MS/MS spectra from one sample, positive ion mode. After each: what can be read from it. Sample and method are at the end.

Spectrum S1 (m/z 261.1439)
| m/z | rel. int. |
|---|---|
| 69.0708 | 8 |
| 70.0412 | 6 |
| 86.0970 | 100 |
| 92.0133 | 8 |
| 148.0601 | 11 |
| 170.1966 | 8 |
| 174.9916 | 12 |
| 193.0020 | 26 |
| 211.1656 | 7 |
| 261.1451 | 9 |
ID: Peaks explained: 148.0601 C5H10NO4+, 86.0970 C5H12N+, 69.0708 C5H9+. Tentatively Isoleucylglutamate, CCC(C)C(N)C(=O)NC(CCC(=O)O)C(=O)O or a related isomer (C11H20N2O5, [M+H]+). Class: Carboxylic acids and derivatives. Confidence 0.55. Retention time: 170 s.
Possible structures for C11H20N2O5 [M+H]+ (probability): Isoleucylglutamate, CCC(C)C(N)C(=O)NC(CCC(=O)O)C(=O)O, p=11%; none of these, p=89%

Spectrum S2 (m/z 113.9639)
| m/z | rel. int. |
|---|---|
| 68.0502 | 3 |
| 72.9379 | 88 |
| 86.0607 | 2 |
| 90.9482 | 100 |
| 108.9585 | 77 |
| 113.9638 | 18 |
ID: Reads as iron adduct ion (FeC2H4NO+). Confidence 0.97. Retention time: 199 s.

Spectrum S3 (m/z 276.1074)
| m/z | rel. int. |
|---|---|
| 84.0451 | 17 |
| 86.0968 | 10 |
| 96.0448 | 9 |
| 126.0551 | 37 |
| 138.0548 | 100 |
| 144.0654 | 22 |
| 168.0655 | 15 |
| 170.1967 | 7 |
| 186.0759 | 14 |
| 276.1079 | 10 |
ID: Main product ions: 138.0548 C7H8NO2+, 126.0551 C6H8NO2+. Likely N-Acetylmuramic Acid, CC(=O)NC1C(O)OC(CO)C(O)C1OC(C)C(=O)O or a close isomer (C11H19NO8, [M+H-H2O]+). Class: Organooxygen compounds. Confidence 0.80. Retention time: 183 s.
Possible structures (probability): N-Acetylmuramic Acid, CC(=O)NC1C(O)OC(CO)C(O)C1OC(C)C(=O)O as [M+H-H2O]+, p=45%; CC(O)=NC1C2OCC(O2)C(O)C1OC(C)C(=O)O as [M+H]+, p=13%; none of these, p=42%

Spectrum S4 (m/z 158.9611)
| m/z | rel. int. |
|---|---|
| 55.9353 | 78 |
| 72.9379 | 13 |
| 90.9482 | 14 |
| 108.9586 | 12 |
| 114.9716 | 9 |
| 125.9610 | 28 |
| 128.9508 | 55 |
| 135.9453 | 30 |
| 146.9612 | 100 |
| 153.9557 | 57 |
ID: Reads as inorganic or metal-containing ion. Confidence 0.80. Retention time: 155 s.

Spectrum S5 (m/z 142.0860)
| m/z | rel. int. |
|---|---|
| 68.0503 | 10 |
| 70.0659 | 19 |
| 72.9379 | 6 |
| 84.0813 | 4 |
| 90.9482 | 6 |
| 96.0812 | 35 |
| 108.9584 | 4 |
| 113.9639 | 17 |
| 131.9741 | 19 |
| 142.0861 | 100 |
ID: Fragments: 96.0812 C6H10N+, 84.0813 C5H10N+, 70.0659 C4H8N+, 68.0503 C4H6N+. Ion formula probably C7H12NO2+. Confidence 0.77. Retention time: 141 s.

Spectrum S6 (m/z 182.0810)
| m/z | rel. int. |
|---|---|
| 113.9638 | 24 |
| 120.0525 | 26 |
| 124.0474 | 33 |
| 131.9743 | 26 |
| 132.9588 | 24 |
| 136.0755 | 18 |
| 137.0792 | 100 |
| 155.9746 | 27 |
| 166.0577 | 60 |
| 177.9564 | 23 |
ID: The ion is C9H12NO3+. Some main peaks are unassigned, so the spectrum may be mixed. Retention time: 147 s.

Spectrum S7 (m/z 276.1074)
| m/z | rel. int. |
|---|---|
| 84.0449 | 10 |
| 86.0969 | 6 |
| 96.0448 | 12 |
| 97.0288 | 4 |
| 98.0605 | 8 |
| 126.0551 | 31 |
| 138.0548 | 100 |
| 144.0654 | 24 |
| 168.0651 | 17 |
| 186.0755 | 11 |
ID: Assigned ions: 168.0651 C8H10NO3+, 144.0654 C6H10NO3+, 138.0548 C7H8NO2+, 126.0551 C6H8NO2+. Likely N-Acetylmuramic Acid, CC(=O)NC1C(O)OC(CO)C(O)C1OC(C)C(=O)O or a close isomer (C11H19NO8, [M+H-H2O]+). Class: Organooxygen compounds. Confidence 0.81. Retention time: 161 s.
Possible structures (probability): N-Acetylmuramic Acid, CC(=O)NC1C(O)OC(CO)C(O)C1OC(C)C(=O)O as [M+H-H2O]+, p=46%; CC(O)=NC1C2OCC(O2)C(O)C1OC(C)C(=O)O as [M+H]+, p=13%; none of these, p=41%

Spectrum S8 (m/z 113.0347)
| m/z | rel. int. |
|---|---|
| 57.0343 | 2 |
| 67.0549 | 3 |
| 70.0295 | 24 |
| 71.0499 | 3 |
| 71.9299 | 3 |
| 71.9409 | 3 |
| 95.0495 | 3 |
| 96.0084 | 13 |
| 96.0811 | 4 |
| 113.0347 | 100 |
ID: Peaks explained: 96.0084 C4H2NO2+, 70.0295 C3H4NO+, 57.0343 C3H5O+. [M+H]+ of C4H4N2O2; best candidate, uncertain: Uracil, O=c1cc[nH]c(=O)[nH]1. Confidence 0.62. Retention time: 175 s.
Possible structures for C4H4N2O2 [M+H]+ (probability): Uracil, O=c1cc[nH]c(=O)[nH]1, p=62%; none of these, p=38%

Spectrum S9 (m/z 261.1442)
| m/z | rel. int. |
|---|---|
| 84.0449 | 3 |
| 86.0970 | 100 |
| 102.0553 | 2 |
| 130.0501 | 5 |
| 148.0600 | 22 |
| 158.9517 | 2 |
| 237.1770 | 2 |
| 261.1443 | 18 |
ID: Fragments: 148.0600 C5H10NO4+, 130.0501 C5H8NO3+, 86.0970 C5H12N+. Likely Leu-Glu, CC(C)CC(N)C(=O)NC(CCC(=O)O)C(=O)O or a close isomer (C11H20N2O5, [M+H]+). Class: Carboxylic acids and derivatives. Confidence 0.88. Retention time: 193 s.
Possible structures for C11H20N2O5 [M+H]+ (probability): Leu-Glu, CC(C)CC(N)C(=O)NC(CCC(=O)O)C(=O)O, p=88%; none of these, p=12%

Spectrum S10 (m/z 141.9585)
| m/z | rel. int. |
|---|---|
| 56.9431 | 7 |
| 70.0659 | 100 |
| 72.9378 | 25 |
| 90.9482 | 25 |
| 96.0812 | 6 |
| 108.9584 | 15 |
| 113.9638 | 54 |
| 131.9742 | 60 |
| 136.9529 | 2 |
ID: Reads as inorganic or metal-containing ion. Confidence 0.80. Retention time: 180 s.

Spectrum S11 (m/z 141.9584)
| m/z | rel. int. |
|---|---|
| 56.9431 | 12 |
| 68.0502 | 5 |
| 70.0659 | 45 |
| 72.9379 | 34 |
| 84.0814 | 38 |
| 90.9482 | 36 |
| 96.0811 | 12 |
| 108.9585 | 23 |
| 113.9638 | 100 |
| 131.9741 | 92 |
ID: Reads as inorganic or metal-containing ion. Confidence 0.80. Retention time: 168 s.

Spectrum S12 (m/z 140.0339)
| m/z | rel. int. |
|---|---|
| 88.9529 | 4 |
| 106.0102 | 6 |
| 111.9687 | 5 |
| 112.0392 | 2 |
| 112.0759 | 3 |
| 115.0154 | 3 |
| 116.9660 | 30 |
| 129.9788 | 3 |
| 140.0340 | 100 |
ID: Ion formula probably C6H6NO3+. Retention time: 178 s.

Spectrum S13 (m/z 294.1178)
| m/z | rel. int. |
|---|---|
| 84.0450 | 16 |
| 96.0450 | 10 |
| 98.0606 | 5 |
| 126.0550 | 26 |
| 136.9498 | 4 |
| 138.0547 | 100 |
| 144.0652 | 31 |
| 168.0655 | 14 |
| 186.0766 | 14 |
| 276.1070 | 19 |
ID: Fragment formulas: 186.0766 C8H12NO4+, 168.0655 C8H10NO3+, 144.0652 C6H10NO3+, 138.0547 C7H8NO2+, 126.0550 C6H8NO2+, 84.0450 C4H6NO+. [M+H]+ of C11H19NO8; best candidate, uncertain: N-Acetylmuramic Acid, CC(=O)NC1C(O)OC(CO)C(O)C1OC(C)C(=O)O. Class: Organooxygen compounds. Confidence 0.51. Retention time: 162 s.
Possible structures for C11H19NO8 [M+H]+ (probability): N-Acetylmuramic Acid, CC(=O)NC1C(O)OC(CO)C(O)C1OC(C)C(=O)O, p=63%; none of these, p=37%

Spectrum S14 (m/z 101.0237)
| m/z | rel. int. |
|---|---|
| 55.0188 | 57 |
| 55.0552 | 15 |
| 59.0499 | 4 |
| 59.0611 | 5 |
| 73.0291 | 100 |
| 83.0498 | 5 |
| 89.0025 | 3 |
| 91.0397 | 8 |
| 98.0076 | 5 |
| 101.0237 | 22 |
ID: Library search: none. No confident formula. Neutral losses: CO to 73.0291, CH2O2 to 55.0188. Retention time: 164 s.

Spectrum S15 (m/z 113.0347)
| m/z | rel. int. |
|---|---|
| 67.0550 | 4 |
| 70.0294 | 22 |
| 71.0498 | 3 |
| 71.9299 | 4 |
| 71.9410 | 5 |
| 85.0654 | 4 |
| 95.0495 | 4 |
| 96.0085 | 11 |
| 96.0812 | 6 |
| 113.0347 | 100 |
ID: Fragment formulas: 96.0085 C4H2NO2+, 70.0294 C3H4NO+. Likely Uracil, O=c1cc[nH]c(=O)[nH]1 (C4H4N2O2, [M+H]+). Confidence 0.80. Retention time: 164 s.
Possible structures for C4H4N2O2 [M+H]+ (probability): Uracil, O=c1cc[nH]c(=O)[nH]1, p=80%; none of these, p=20%

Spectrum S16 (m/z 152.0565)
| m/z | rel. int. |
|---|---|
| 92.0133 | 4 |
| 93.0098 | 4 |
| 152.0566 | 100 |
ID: Ion formula probably C5H6N5O+. A better scan would help confirm this. Retention time: 188 s.

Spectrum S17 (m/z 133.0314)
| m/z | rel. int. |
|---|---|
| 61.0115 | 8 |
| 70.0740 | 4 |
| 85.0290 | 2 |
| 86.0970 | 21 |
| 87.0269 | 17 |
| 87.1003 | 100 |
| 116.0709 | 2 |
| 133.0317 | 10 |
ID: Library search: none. No confident formula. Neutral losses: CH2O2 to 87.0269. Retention time: 146 s.

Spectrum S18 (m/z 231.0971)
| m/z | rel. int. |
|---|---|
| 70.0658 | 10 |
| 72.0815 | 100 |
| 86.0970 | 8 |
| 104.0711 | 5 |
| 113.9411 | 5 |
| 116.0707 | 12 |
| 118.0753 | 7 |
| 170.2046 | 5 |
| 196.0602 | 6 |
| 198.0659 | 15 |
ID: Assigned ions: 196.0602 C9H10NO4+, 116.0707 C5H10NO2+, 104.0711 C4H10NO2+, 86.0970 C5H12N+, 72.0815 C4H10N+, 70.0658 C4H8N+. Ion formula probably C9H15N2O5+. Confidence 0.78. Retention time: 127 s.

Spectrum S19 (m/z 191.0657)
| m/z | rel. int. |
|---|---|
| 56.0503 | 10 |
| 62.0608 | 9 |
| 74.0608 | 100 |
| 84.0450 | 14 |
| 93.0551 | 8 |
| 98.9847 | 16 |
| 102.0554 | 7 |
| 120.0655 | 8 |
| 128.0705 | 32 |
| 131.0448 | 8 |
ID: Ion C6H11N2O5+, likely [M+H]+ of C6H10N2O5; structure open. A better scan would help confirm this. Confidence 0.73. Retention time: 115 s.

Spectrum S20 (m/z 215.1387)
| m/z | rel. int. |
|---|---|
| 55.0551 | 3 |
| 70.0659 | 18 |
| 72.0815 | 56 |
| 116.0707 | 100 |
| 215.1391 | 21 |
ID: Fragment formulas: 116.0707 C5H10NO2+, 72.0815 C4H10N+, 70.0659 C4H8N+. Likely Valylproline, CC(C)C(N)C(=O)N1CCCC1C(=O)O or a close isomer (C10H18N2O3, [M+H]+). Class: Carboxylic acids and derivatives. Confidence 0.77. Retention time: 173 s.
Possible structures for C10H18N2O3 [M+H]+ (probability): Valylproline, CC(C)C(N)C(=O)N1CCCC1C(=O)O, p=77%; none of these, p=23%

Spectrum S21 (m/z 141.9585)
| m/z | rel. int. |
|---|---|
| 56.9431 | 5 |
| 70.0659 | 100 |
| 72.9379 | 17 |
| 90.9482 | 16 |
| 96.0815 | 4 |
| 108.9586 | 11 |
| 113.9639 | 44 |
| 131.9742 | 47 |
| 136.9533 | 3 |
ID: Reads as inorganic or metal-containing ion. Confidence 0.80. Retention time: 191 s.

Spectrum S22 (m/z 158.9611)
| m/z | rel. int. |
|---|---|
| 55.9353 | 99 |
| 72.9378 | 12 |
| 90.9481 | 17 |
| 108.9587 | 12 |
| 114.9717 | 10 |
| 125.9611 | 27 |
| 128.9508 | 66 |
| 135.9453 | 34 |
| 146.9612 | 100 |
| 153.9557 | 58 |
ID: Reads as inorganic or metal-containing ion. Confidence 0.80. Retention time: 144 s.

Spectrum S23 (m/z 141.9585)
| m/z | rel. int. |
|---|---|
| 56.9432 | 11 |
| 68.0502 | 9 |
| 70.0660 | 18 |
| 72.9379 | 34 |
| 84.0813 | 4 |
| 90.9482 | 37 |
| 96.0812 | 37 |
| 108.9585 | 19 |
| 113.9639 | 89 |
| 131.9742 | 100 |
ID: Reads as inorganic or metal-containing ion. Confidence 0.80. Retention time: 157 s.

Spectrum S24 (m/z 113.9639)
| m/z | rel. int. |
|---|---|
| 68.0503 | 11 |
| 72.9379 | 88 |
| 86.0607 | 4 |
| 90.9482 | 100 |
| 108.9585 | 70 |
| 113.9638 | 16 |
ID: Reads as iron adduct ion (FeC2H4NO+). Confidence 0.97. Retention time: 154 s.

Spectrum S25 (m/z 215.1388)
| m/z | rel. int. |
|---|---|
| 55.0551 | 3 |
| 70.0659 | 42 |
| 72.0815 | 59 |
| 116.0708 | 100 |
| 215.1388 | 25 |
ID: Fragments: 116.0708 C5H10NO2+, 72.0815 C4H10N+, 70.0659 C4H8N+. Likely Valylproline, CC(C)C(N)C(=O)N1CCCC1C(=O)O or a close isomer (C10H18N2O3, [M+H]+). Class: Carboxylic acids and derivatives. Confidence 0.77. Retention time: 195 s.
Possible structures for C10H18N2O3 [M+H]+ (probability): Valylproline, CC(C)C(N)C(=O)N1CCCC1C(=O)O, p=77%; none of these, p=23%

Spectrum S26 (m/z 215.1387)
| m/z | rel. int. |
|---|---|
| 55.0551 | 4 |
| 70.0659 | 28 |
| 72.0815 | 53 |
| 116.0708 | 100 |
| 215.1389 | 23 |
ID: Main product ions: 116.0708 C5H10NO2+, 72.0815 C4H10N+. Likely Valylproline, CC(C)C(N)C(=O)N1CCCC1C(=O)O or a close isomer (C10H18N2O3, [M+H]+). Class: Carboxylic acids and derivatives. Confidence 0.77. Retention time: 184 s.
Possible structures for C10H18N2O3 [M+H]+ (probability): Valylproline, CC(C)C(N)C(=O)N1CCCC1C(=O)O, p=77%; none of these, p=23%

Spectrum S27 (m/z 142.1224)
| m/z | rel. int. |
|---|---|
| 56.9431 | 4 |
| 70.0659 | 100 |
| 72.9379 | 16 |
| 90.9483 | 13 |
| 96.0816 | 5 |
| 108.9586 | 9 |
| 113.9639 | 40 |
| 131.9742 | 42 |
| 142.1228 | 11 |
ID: Main product ions: 96.0816 C6H10N+, 70.0659 C4H8N+. The ion is C8H16NO+. Retention time: 182 s.

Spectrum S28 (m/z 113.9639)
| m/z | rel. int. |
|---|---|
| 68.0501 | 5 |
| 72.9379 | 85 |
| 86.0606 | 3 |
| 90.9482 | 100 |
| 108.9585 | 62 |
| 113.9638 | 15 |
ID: Reads as iron adduct ion (FeC2H4NO+). Confidence 0.97. Retention time: 176 s.

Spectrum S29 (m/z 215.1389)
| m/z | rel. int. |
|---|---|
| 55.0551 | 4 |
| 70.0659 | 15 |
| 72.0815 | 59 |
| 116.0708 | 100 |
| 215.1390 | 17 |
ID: Main product ions: 116.0708 C5H10NO2+, 72.0815 C4H10N+. Likely Valylproline, CC(C)C(N)C(=O)N1CCCC1C(=O)O or a close isomer (C10H18N2O3, [M+H]+). Class: Carboxylic acids and derivatives. Confidence 0.77. Retention time: 151 s.
Possible structures for C10H18N2O3 [M+H]+ (probability): Valylproline, CC(C)C(N)C(=O)N1CCCC1C(=O)O, p=77%; none of these, p=23%

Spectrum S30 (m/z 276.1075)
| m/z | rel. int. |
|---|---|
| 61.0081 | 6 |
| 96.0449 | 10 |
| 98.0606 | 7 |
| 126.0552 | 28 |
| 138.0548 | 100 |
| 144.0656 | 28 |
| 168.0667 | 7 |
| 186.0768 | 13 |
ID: Main product ions: 138.0548 C7H8NO2+, 126.0552 C6H8NO2+. Likely N-Acetylmuramic Acid, CC(=O)NC1C(O)OC(CO)C(O)C1OC(C)C(=O)O or a close isomer (C11H19NO8, [M+H-H2O]+). Class: Organooxygen compounds. Confidence 0.81. Retention time: 149 s.
Possible structures (probability): N-Acetylmuramic Acid, CC(=O)NC1C(O)OC(CO)C(O)C1OC(C)C(=O)O as [M+H-H2O]+, p=46%; CC(O)=NC1C2OCC(O2)C(O)C1OC(C)C(=O)O as [M+H]+, p=13%; none of these, p=41%

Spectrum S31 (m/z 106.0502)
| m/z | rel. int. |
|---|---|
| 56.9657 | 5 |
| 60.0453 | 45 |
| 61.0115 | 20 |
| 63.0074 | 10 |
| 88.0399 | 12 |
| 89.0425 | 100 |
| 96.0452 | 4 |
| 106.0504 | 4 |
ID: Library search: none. No confident formula. Neutral losses: H2O to 88.0399, CH2O2 to 60.0453. Low-mass fragments fit 88.0399 C3H6NO2+. Retention time: 142 s.

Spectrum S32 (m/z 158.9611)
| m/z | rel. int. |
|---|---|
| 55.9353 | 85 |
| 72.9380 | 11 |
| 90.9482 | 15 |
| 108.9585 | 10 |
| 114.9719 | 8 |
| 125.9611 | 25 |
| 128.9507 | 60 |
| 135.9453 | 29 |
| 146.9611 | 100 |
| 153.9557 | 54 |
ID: Reads as inorganic or metal-containing ion. Confidence 0.80. Retention time: 177 s.

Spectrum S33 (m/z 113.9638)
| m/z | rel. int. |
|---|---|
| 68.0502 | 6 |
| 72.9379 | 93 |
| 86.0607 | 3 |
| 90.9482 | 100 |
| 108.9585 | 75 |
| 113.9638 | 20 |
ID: Reads as iron adduct ion (FeC2H4NO+). Confidence 0.97. Retention time: 165 s.

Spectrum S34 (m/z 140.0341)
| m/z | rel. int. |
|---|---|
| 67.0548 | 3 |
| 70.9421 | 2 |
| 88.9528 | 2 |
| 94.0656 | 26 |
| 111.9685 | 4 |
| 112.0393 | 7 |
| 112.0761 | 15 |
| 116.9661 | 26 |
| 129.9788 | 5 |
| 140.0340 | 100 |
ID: Ion formula probably C6H6NO3+. A better scan would help confirm this. Retention time: 155 s.

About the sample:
Acquired on: Q Exactive
Method: iterative inclusion list acquisition
Material: sewage sludge
Data set: Sewage Sludge samples from March-June 2020
